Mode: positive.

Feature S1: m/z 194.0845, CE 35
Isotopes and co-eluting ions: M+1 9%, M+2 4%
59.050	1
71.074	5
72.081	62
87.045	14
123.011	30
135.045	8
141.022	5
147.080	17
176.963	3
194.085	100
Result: Ion formula probably C7H16NO3S+. Observed at 11.9 min.
Peak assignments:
  194.085: precursor
  123.011: C3H7O3S+ (loss of C4H9N)
  87.045: C4H7O2+
  72.081: C4H10N+

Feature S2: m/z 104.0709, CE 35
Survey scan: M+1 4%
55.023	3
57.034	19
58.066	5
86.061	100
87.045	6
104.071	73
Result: Tentatively 3-aminoisobutanoic acid, CC(CN)C(=O)O (C4H9NO2, [M+H]+). Observed at 11.2 min.
Chance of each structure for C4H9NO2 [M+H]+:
  3-aminoisobutanoic acid, CC(CN)C(=O)O (62%)
  not listed (38%)
Peak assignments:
  104.071: precursor
  87.045: C4H7O2+ (loss of NH3)
  86.061: C4H8NO+ (loss of H2O)
  58.066: C3H8N+ (loss of CH2O2)
  57.034: C3H5O+ (loss of CH5NO)

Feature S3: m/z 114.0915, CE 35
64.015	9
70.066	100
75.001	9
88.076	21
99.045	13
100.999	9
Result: Ion C6H12NO+, likely [M+H]+ of C6H11NO; structure open. The spectrum may be mixed. Observed at 12.0 min.
Chance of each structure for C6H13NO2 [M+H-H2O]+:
  4-(2-Hydroxyethyl)morpholine, OCCN1CCOCC1 (10%)
  not listed (90%)
Peak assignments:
  88.076: C4H10NO+ (loss of C2H2)
  70.066: C4H8N+ (loss of C2H4O)

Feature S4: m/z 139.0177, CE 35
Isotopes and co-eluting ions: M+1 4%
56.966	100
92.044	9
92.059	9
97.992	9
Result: Reads as calcium adduct ion (CaC4H7N2O+). This scan alone may not settle the call. Observed at 11.5 min.

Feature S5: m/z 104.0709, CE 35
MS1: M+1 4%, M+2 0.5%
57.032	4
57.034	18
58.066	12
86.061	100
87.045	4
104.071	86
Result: Tentatively 3-aminoisobutanoic acid, CC(CN)C(=O)O (C4H9NO2, [M+H]+). Observed at 11.6 min.
Chance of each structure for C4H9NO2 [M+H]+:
  3-aminoisobutanoic acid, CC(CN)C(=O)O (62%)
  not listed (38%)
Peak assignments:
  104.071: precursor
  87.045: C4H7O2+ (loss of NH3)
  86.061: C4H8NO+ (loss of H2O)
  58.066: C3H8N+ (loss of CH2O2)
  57.034: C3H5O+ (loss of CH5NO)

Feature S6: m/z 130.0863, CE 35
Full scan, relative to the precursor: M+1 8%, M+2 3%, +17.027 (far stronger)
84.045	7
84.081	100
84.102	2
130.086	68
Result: Ion C6H12NO2+, likely [M+H]+ of C6H11NO2; structure open. Class: Carboxylic acids and derivatives. Observed at 11.9 min.
Peak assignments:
  130.086: precursor
  84.081: C5H10N+ (loss of CH2O2)
  84.045: C4H6NO+ (loss of C2H6O)

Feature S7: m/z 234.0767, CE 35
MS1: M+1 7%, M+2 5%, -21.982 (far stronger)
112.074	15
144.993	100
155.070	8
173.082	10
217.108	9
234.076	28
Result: Tentatively C[N+](C)(CCO)CCCS(=O)(=O)[O-] (C7H17NO4S, [M+Na]+). Observed at 12.1 min.
Chance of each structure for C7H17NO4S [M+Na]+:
  C[N+](C)(CCO)CCCS(=O)(=O)[O-] (59%)
  not listed (41%)
Peak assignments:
  234.076: precursor
  144.993: C3H6NaO3S+ (loss of C4H11NO)
  112.074: C4H11NNaO+

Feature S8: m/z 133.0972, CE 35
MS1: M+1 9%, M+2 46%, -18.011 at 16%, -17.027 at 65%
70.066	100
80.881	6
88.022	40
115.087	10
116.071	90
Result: [M+H]+ of C5H12N2O2, probably Ornithine, NCCCC(N)C(=O)O. Observed at 12.1 min.
Chance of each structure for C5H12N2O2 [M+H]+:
  Ornithine, NCCCC(N)C(=O)O (81%)
  not listed (19%)
Peak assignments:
  116.071: C5H10NO2+ (loss of NH3)
  115.087: C5H11N2O+ (loss of H2O)
  70.066: C4H8N+ (loss of CH5NO2)

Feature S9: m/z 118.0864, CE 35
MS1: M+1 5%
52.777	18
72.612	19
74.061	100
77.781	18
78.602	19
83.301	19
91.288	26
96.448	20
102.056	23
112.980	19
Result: Composition C5H12NO2+; not identified further. Some main peaks are unassigned, so the spectrum may be mixed. Observed at 11.4 min.

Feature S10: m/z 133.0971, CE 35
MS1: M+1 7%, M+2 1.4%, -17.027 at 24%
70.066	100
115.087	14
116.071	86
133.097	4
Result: [M+H]+ of C5H12N2O2, probably Ornithine, NCCCC(N)C(=O)O. Observed at 11.3 min.
Chance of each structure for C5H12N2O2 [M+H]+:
  Ornithine, NCCCC(N)C(=O)O (83%)
  not listed (17%)
Peak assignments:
  133.097: precursor
  116.071: C5H10NO2+ (loss of NH3)
  115.087: C5H11N2O+ (loss of H2O)
  70.066: C4H8N+ (loss of CH5NO2)

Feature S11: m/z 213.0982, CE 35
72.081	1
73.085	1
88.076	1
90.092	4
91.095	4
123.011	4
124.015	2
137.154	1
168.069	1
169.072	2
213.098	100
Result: Composition C7H18NO4S+; not identified further. Class: Organic sulfonic acids and derivatives. What was isolated is the M+1 isotope of that ion. Observed at 11.6 min.

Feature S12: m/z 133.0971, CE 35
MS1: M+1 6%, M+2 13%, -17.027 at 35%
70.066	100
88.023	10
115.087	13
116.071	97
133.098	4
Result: [M+H]+ of C5H12N2O2, probably Ornithine, NCCCC(N)C(=O)O. Class: Carboxylic acids and derivatives. Observed at 11.7 min.
Chance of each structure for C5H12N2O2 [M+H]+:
  Ornithine, NCCCC(N)C(=O)O (83%)
  not listed (17%)
Peak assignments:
  133.098: precursor
  116.071: C5H10NO2+ (loss of NH3)
  115.087: C5H11N2O+ (loss of H2O)
  70.066: C4H8N+ (loss of CH5NO2)

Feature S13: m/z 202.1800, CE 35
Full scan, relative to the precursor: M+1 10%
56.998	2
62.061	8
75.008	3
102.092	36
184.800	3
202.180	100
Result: [M+H]+ of C11H23NO2, probably 4-Hydroxy-1-(2-hydroxyethyl)-2,2,6,6-tetramethylpiperidine, CC1(C)CC(O)CC(C)(C)N1CCO. Observed at 11.3 min.
Chance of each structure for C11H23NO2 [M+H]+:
  4-Hydroxy-1-(2-hydroxyethyl)-2,2,6,6-tetramethylpiperidine, CC1(C)CC(O)CC(C)(C)N1CCO (77%)
  1-(methoxymethyl)-2,2,6,6-tetramethylpiperidin-4-ol, COCN1C(C)(C)CC(O)CC1(C)C (3%)
  not listed (20%)
Peak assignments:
  202.180: precursor
  102.092: C5H12NO+
  62.061: C2H8NO+

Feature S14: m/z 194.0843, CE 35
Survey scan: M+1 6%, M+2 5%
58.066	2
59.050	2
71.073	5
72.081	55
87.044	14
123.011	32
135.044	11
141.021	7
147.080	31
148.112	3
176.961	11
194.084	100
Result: Ion C7H16NO3S+, likely [M+H-H2O]+ of C7H17NO4S; structure open. This scan alone may not settle the call. Observed at 11.5 min.
Chance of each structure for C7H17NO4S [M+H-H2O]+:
  3-[2-hydroxypropyl(methyl)amino]propane-1-sulfonic acid, CC(O)CN(C)CCCS(=O)(=O)O (32%)
  not listed (68%)
Peak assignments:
  194.084: precursor
  123.011: C3H7O3S+ (loss of C4H9N)
  87.044: C4H7O2+
  72.081: C4H10N+
  58.066: C3H8N+

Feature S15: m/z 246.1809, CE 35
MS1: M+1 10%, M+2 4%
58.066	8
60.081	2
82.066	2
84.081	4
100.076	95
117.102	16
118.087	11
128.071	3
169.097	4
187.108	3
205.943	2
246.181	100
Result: Ion C11H24N3O3+, likely [M]+ of C11H24N3O3; structure open. Class: Carboxylic acids and derivatives. Observed at 12.0 min.
Chance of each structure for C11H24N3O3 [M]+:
  C[N+](C)(C)CC(=O)NCCCCC(N)C(=O)O (22%)
  C[N+](C)(C)CC(=O)NC(CCCCN)C(=O)O (in silico) (12%)
  not listed (66%)
Peak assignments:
  246.181: precursor
  169.097: C8H13N2O2+ (loss of C3H11NO)
  118.087: C5H12NO2+
  117.102: C5H13N2O+
  100.076: C5H10NO+
  58.066: C3H8N+

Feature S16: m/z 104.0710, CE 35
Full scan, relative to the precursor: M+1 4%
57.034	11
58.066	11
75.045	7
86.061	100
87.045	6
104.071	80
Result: Tentatively 3-aminoisobutanoic acid, CC(CN)C(=O)O (C4H9NO2, [M+H]+). Observed at 12.0 min.
Chance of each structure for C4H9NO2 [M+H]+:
  3-aminoisobutanoic acid, CC(CN)C(=O)O (62%)
  not listed (38%)
Peak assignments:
  104.071: precursor
  87.045: C4H7O2+ (loss of NH3)
  86.061: C4H8NO+ (loss of H2O)
  75.045: C3H7O2+ (loss of CH3N)
  58.066: C3H8N+ (loss of CH2O2)
  57.034: C3H5O+ (loss of CH5NO)

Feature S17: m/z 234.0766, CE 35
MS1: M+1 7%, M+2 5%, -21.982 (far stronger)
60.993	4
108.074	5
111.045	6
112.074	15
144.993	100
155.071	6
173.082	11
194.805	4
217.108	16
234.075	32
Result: Tentatively C[N+](C)(CCO)CCCS(=O)(=O)[O-] (C7H17NO4S, [M+Na]+). Class: Organic sulfonic acids and derivatives. Observed at 11.5 min.
Chance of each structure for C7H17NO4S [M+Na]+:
  C[N+](C)(CCO)CCCS(=O)(=O)[O-] (59%)
  not listed (41%)
Peak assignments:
  234.075: precursor
  144.993: C3H6NaO3S+ (loss of C4H11NO)
  112.074: C4H11NNaO+
  111.045: C6H7O2+

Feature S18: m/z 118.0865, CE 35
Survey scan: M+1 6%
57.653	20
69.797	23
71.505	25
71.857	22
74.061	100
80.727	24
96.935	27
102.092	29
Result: Ion formula probably C5H12NO2+. Observed at 12.3 min.

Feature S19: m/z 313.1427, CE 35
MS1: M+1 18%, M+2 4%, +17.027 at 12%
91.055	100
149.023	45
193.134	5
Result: [M+H]+ of C19H20O4; probably Benzyl butyl phthalate, CCCCOC(=O)c1ccccc1C(=O)OCc1ccccc1 or a near isomer. Class: Benzene and substituted derivatives. Observed at 12.2 min.
Chance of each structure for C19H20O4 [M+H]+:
  Benzyl butyl phthalate, CCCCOC(=O)c1ccccc1C(=O)OCc1ccccc1 (86%)
  not listed (14%)
Peak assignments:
  149.023: C8H5O3+
  91.055: C7H7+

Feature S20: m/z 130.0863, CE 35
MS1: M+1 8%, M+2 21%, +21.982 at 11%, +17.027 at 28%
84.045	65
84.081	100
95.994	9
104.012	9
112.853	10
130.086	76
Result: Ion C6H12NO2+, likely [M+H]+ of C6H11NO2; structure open. Class: Carboxylic acids and derivatives. Observed at 11.3 min.
Chance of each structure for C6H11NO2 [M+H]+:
  cycloleucine, NC1(C(=O)O)CCCC1 (38%)
  Pipecolic acid, O=C(O)C1CCCCN1 (3%)
  not listed (59%)
Peak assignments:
  130.086: precursor
  84.081: C5H10N+ (loss of CH2O2)
  84.045: C4H6NO+ (loss of C2H6O)

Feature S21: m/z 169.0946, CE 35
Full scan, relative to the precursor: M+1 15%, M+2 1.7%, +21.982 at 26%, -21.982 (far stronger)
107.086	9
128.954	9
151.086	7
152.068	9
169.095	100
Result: Composition C6H14N2NaO2+; not identified further. This scan alone may not settle the call. Observed at 11.9 min.

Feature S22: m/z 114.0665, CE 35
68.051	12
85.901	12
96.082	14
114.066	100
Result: Ion formula probably C4H8N3O+. This scan alone may not settle the call. The spectrum may be mixed. Observed at 12.3 min.

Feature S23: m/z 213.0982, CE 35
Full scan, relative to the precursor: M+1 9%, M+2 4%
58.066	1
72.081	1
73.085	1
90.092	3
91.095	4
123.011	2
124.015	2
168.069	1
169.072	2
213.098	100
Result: Composition C7H18NO4S+; not identified further. What was isolated is the M+1 isotope of that ion. Observed at 12.0 min.

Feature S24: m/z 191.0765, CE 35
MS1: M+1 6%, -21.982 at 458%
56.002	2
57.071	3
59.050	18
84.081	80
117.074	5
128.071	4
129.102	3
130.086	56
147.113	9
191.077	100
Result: Unknown. Observed at 12.2 min.

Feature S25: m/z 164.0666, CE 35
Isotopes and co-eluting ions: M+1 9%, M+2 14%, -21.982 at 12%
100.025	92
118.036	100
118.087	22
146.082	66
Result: Reads as magnesium adduct ion (MgC6H10N3O+). Observed at 11.5 min.

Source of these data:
Organism: Mus musculus
Instrument: Thermo Q Exactive Orbitrap
Sample metadata: material: fetal brain; treatment: 13C-glucose infusion of dam for 3 hours; time: embryonic day 10; health: normal pregnancy (euglycemic); genotype: wild type dam; chromatography: HILIC; SeQuant ZIC-HILIC (150 x 2.1mm,5um)
Project: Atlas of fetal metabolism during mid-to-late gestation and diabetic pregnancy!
